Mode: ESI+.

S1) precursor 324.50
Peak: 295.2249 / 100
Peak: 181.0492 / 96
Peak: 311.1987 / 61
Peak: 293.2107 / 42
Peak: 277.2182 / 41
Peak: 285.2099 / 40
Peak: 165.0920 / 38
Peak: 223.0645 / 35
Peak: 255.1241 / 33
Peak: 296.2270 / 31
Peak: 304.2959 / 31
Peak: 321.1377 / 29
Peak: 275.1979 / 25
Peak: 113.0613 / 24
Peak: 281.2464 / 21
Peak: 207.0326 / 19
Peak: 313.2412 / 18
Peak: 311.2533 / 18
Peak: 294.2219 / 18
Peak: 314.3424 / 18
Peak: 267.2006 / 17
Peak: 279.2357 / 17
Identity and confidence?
Likely siloxane background ion. This scan alone may not settle the call. Eluted at 1022 s.

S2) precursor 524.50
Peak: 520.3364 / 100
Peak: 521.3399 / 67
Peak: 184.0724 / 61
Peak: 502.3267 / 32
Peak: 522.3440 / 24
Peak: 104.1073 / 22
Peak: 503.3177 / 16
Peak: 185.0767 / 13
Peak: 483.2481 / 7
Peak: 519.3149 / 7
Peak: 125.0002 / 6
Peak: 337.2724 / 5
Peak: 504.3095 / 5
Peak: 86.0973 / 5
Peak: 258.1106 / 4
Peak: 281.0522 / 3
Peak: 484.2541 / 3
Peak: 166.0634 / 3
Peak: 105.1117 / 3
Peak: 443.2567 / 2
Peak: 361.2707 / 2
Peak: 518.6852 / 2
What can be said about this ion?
Likely siloxane background ion. This scan alone may not settle the call. Eluted at 1024 s.

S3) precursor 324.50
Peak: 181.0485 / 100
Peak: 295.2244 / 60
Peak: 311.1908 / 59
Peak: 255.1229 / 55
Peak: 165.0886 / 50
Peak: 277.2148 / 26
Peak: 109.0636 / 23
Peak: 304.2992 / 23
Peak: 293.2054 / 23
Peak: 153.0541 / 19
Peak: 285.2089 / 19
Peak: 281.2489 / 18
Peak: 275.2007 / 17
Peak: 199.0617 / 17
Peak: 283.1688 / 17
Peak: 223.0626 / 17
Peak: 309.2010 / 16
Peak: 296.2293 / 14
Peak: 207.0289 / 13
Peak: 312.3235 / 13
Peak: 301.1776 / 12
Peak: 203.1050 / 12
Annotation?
Likely siloxane background ion. This scan alone may not settle the call. Eluted at 1019 s.

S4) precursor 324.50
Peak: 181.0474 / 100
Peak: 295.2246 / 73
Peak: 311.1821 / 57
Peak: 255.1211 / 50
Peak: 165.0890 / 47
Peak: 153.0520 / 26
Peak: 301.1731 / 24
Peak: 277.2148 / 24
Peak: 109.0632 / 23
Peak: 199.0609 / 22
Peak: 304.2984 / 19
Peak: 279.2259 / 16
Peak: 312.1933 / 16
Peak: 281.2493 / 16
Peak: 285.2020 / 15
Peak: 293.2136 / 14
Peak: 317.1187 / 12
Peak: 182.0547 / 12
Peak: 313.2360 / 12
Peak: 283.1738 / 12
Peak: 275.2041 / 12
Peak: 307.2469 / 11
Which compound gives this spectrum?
Likely siloxane background ion. This scan alone may not settle the call. Eluted at 1019 s.

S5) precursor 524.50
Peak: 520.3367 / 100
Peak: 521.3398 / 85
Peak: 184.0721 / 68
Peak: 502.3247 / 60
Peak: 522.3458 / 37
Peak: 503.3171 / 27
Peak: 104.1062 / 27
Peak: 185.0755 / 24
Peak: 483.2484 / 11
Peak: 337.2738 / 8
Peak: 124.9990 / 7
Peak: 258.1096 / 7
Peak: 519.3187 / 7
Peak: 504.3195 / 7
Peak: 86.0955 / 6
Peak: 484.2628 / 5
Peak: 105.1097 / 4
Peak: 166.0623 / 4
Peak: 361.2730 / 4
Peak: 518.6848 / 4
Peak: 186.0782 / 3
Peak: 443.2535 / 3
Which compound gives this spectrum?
Likely siloxane background ion. This scan alone may not settle the call. Eluted at 1019 s.

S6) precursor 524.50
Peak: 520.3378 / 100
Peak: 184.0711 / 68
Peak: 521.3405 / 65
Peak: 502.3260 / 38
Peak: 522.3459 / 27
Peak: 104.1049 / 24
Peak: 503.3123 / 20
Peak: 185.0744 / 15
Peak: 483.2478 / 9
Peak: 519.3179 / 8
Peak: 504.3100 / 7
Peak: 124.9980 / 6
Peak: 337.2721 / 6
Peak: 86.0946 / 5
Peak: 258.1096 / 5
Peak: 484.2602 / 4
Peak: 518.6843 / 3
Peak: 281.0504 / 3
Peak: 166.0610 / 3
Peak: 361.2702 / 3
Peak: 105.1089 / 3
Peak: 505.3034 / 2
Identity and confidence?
Likely siloxane background ion. This scan alone may not settle the call. Eluted at 1024 s.

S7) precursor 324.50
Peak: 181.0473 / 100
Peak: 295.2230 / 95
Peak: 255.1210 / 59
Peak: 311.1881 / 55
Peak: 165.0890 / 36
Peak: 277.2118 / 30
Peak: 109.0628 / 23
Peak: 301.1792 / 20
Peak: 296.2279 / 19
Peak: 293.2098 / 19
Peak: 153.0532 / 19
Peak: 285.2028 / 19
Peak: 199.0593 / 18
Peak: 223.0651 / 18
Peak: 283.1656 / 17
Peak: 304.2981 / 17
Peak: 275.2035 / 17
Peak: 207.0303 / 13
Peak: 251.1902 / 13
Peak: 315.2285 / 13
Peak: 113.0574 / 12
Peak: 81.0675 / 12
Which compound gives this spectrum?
Likely siloxane background ion. This scan alone may not settle the call. Eluted at 1020 s.

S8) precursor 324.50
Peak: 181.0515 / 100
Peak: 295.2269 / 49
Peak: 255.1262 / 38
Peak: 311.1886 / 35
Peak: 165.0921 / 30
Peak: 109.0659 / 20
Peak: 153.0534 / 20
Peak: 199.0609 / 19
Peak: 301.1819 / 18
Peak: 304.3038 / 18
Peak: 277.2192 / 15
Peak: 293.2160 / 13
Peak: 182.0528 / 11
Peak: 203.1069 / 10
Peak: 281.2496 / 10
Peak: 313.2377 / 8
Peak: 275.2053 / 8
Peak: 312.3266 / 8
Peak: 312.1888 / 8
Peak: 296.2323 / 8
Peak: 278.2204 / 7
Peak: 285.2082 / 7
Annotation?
Likely siloxane background ion. This scan alone may not settle the call. Eluted at 1018 s.

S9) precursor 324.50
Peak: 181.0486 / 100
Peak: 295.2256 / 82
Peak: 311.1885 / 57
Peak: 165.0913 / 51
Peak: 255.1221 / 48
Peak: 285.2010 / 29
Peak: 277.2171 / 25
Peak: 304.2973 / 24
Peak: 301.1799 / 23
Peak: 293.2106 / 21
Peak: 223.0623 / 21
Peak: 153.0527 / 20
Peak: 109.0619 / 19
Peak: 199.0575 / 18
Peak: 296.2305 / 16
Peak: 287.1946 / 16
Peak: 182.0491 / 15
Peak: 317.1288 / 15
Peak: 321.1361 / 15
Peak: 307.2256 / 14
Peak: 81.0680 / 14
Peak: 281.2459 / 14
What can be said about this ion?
Likely siloxane background ion. This scan alone may not settle the call. Eluted at 1021 s.

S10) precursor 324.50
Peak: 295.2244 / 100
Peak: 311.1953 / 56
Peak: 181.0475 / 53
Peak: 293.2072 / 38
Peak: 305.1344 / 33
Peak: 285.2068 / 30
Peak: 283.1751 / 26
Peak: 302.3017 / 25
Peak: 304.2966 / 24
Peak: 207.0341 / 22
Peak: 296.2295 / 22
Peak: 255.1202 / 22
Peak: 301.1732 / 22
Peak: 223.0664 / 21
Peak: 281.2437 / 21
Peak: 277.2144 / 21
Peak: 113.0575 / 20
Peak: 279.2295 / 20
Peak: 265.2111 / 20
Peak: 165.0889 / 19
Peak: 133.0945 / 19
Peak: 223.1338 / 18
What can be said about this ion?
Likely siloxane background ion. This scan alone may not settle the call. Eluted at 1023 s.

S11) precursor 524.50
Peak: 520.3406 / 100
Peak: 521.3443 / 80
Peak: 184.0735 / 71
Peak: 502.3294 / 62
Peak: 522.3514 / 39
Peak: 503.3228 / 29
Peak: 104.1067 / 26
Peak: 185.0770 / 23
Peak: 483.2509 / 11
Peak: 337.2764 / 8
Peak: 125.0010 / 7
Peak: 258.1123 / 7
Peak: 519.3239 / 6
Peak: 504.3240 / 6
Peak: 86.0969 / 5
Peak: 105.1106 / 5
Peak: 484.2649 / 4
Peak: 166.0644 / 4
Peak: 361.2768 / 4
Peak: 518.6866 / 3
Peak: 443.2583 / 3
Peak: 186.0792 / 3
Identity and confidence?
Likely siloxane background ion. This scan alone may not settle the call. Eluted at 1017 s.

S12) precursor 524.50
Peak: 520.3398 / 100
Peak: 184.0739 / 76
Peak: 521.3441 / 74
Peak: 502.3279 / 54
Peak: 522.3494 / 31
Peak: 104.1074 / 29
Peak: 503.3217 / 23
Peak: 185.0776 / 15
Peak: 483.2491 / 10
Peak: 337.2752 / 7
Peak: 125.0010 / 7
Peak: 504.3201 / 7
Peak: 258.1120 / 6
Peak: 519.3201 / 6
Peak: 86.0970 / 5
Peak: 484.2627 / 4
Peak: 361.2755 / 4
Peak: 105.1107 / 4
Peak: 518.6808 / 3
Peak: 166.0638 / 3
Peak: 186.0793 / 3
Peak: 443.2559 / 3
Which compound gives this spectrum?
Likely siloxane background ion. This scan alone may not settle the call. Eluted at 1019 s.

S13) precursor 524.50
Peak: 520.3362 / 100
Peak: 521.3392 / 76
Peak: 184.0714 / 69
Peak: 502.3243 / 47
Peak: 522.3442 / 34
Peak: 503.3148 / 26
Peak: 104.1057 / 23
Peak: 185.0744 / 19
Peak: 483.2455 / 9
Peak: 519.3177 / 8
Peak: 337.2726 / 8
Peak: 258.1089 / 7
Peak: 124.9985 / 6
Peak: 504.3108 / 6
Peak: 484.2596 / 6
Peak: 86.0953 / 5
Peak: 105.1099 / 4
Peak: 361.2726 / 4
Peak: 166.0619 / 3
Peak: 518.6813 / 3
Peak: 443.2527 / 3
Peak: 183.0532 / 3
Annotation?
Likely siloxane background ion. This scan alone may not settle the call. Eluted at 1022 s.

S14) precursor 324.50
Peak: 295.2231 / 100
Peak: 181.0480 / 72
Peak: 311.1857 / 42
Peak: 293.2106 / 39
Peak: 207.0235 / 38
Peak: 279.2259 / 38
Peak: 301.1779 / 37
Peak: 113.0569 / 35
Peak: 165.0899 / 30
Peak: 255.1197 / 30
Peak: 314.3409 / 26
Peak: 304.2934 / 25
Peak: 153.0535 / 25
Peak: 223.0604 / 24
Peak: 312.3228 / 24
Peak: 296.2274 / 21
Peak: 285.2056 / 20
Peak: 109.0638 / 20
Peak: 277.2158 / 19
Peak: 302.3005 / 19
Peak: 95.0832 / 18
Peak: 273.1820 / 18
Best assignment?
Likely siloxane background ion. This scan alone may not settle the call. Eluted at 1023 s.

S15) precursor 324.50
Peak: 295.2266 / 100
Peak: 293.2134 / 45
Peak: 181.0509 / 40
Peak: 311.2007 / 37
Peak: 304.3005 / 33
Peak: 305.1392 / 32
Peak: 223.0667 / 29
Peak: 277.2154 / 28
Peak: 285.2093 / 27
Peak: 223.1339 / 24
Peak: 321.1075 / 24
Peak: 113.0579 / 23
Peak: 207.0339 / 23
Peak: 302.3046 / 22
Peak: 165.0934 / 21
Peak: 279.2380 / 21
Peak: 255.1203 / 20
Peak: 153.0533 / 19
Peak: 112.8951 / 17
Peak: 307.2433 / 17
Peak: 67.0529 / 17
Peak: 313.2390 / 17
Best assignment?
Likely siloxane background ion. This scan alone may not settle the call. Eluted at 1024 s.

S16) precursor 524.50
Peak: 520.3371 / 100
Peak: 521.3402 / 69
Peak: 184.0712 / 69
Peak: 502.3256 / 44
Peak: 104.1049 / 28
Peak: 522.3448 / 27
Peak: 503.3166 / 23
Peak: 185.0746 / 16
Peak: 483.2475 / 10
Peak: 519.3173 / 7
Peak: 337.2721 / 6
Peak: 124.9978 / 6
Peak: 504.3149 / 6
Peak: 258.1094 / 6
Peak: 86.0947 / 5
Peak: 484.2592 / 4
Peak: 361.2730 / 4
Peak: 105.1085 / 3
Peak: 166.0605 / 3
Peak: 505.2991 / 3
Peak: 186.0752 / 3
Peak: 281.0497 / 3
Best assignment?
Likely siloxane background ion. This scan alone may not settle the call. Eluted at 1023 s.

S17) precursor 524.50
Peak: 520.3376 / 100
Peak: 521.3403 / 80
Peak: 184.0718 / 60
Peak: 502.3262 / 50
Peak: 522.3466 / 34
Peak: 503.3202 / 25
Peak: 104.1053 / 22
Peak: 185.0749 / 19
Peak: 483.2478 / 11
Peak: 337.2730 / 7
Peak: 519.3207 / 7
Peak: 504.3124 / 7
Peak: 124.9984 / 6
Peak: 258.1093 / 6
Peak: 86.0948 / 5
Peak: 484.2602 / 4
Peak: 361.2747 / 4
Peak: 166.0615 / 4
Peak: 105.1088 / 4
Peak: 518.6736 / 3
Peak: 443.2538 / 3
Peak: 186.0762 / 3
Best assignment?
Likely siloxane background ion. This scan alone may not settle the call. Eluted at 1021 s.

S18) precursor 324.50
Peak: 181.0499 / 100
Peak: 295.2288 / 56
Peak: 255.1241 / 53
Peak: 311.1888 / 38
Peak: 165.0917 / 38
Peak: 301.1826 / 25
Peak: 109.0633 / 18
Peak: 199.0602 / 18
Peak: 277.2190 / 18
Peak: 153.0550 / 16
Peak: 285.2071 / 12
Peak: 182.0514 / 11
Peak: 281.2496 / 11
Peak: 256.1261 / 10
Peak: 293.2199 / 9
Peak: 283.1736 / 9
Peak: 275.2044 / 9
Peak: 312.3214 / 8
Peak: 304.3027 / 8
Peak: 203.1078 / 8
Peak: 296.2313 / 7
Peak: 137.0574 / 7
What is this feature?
Likely siloxane background ion. This scan alone may not settle the call. Eluted at 1017 s.

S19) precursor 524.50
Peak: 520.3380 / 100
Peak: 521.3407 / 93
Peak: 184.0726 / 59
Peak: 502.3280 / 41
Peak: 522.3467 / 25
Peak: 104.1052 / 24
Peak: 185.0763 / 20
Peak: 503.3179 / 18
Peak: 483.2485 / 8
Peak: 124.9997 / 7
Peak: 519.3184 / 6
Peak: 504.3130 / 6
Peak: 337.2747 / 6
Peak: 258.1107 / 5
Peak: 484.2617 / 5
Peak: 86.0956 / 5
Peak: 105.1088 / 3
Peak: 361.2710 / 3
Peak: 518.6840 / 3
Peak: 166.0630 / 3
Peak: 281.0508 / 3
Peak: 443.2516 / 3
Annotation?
Likely siloxane background ion. This scan alone may not settle the call. Eluted at 1022 s.

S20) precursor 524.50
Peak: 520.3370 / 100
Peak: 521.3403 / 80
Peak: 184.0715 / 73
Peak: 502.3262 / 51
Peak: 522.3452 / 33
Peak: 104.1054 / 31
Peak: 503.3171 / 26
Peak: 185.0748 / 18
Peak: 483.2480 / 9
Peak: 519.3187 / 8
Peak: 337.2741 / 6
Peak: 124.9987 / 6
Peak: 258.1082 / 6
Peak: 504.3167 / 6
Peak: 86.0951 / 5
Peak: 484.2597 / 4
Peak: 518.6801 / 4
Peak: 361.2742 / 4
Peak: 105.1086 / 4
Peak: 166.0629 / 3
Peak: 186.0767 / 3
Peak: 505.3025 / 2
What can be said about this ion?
Likely siloxane background ion. This scan alone may not settle the call. Eluted at 1020 s.

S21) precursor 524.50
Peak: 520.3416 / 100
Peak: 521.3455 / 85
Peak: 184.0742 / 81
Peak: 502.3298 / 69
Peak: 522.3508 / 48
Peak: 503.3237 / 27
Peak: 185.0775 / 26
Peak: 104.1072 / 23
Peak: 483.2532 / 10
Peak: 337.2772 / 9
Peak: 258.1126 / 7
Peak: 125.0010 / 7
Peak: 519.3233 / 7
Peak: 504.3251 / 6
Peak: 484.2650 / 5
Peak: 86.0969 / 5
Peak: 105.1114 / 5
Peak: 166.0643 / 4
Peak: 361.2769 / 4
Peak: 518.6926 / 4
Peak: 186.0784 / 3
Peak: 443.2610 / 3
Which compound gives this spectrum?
Likely siloxane background ion. This scan alone may not settle the call. Eluted at 1018 s.

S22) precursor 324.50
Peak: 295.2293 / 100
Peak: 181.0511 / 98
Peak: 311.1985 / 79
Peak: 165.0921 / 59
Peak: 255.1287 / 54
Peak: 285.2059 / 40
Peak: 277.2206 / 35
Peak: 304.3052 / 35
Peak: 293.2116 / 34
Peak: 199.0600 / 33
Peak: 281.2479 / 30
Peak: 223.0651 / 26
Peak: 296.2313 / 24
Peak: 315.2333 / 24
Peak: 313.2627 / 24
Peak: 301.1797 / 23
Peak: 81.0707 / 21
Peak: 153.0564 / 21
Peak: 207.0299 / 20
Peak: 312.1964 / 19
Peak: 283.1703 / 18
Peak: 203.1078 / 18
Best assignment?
Likely siloxane background ion. This scan alone may not settle the call. Eluted at 1021 s.

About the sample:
Species: Homo sapiens
Instrument: TripleTOF 5600+
Method: SWATH positive mode
Material: serum
Clinical group: NASH without carcinoma
Study: Metabolomics and Lipidomics Screening Reveal Reprogrammed Signaling Pathways toward Cancer Development in Non-Alcoholic Steatohepatitis
